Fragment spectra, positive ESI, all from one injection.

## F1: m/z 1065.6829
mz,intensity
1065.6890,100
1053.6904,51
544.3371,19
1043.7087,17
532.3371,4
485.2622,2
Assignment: Likely the lipid LPC 18:1 (C26H52NO7P, [2M+Na]+). This ion alone may not settle the call. Estimated probability 0.82. RT 109 s.

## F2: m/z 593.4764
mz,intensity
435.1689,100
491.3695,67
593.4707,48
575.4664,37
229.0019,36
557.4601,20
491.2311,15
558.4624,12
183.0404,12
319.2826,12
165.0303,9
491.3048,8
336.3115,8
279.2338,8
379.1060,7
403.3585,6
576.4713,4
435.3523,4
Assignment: Ion formula probably C36H65O6+. The call may need more than this one scan. RT 113 s.

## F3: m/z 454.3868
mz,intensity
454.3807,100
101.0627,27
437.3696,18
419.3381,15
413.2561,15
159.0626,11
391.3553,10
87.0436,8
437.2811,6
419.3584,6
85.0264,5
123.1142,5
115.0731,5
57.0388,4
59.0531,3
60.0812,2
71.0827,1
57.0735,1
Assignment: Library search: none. No confident formula. Fragments with one fitting formula: 87.0436 C4H7O2+, 60.0812 C3H10N+. RT 138 s.

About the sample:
Run type: pooled QC
Method: QTOF positive mode
Project: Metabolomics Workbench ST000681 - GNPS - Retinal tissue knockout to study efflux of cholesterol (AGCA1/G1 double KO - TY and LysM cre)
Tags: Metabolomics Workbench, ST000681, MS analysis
